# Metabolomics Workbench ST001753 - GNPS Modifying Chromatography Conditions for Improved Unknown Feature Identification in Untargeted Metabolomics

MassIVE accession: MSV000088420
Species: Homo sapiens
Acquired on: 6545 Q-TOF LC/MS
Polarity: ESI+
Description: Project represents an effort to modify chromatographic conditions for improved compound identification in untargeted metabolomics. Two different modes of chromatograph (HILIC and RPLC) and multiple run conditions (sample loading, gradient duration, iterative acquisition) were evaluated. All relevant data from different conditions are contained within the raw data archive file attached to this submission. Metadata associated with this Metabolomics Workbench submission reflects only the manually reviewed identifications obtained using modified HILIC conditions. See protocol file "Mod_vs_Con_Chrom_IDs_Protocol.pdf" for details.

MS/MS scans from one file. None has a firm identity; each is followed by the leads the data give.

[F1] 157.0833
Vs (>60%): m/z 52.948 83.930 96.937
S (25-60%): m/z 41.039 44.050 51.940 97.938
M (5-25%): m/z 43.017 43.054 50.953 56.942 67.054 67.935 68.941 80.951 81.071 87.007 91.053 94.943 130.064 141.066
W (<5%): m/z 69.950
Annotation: Fragments with one fitting formula: 141.066 C6H9N2O2+, 43.054 C3H7+.

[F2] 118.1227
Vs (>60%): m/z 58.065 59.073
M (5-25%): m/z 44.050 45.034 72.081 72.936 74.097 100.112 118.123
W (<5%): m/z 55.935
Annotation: [M+H]+ of C6H15NO, probably N,N-Diethylethanolamine, CCN(CC)CCO. Likely class: Organonitrogen compounds.
Chance of each structure for C6H15NO [M+H]+: N,N-Diethylethanolamine, CCN(CC)CCO: 0.79; none of these: 0.21
Peak formulas, by exact mass: 118.123 C6H16NO+ precursor; 100.112 C6H14N+; 74.097 C4H12N+; 72.081 C4H10N+; 58.065 C3H8N+; 45.034 C2H5O+; 44.050 C2H6N+

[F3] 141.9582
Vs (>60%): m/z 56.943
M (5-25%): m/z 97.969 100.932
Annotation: Likely inorganic or metal-containing ion.

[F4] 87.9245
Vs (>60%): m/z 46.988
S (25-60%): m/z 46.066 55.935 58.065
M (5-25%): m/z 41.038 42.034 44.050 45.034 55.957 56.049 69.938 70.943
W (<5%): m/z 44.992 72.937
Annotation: Unknown.

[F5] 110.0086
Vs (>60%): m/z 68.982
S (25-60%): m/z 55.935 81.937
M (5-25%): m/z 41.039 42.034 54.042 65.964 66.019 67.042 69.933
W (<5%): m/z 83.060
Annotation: Likely inorganic or metal-containing ion.

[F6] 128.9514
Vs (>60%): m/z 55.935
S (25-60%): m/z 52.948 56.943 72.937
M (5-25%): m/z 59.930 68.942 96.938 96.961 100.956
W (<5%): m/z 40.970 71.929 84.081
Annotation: Likely inorganic or metal-containing ion.

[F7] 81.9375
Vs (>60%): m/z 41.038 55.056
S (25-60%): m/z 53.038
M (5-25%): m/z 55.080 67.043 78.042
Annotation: Unassigned.

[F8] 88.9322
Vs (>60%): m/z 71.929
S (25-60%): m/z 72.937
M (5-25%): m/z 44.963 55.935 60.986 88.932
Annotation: Likely inorganic or metal-containing ion.

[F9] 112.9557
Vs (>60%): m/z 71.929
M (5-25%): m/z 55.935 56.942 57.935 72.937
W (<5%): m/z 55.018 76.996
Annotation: Likely inorganic or metal-containing ion.

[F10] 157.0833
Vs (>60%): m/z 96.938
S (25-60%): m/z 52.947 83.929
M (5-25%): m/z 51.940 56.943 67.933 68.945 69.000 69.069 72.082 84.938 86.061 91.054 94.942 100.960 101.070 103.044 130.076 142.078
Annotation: Likely inorganic or metal-containing ion.

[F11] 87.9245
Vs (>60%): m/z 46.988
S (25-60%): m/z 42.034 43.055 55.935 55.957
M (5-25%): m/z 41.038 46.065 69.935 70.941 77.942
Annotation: Not annotated.

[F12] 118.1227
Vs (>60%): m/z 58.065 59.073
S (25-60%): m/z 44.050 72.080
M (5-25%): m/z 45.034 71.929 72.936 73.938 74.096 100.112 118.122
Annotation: [M+H]+ of C6H15NO, probably N,N-Diethylethanolamine, CCN(CC)CCO. Likely class: Organonitrogen compounds.
Chance of each structure for C6H15NO [M+H]+: N,N-Diethylethanolamine, CCN(CC)CCO: 0.79; none of these: 0.21
Peak formulas, by exact mass: 118.122 C6H16NO+ precursor; 100.112 C6H14N+; 74.096 C4H12N+; 72.080 C4H10N+; 58.065 C3H8N+; 45.034 C2H5O+; 44.050 C2H6N+

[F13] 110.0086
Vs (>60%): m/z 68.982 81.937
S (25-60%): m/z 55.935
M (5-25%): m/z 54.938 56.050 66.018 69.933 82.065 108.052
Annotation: Likely inorganic or metal-containing ion.

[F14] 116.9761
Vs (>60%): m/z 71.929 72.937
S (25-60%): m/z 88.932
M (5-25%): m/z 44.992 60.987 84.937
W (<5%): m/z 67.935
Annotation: Likely inorganic or metal-containing ion.

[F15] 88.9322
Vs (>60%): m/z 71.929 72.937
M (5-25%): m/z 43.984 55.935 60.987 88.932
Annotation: Likely inorganic or metal-containing ion.
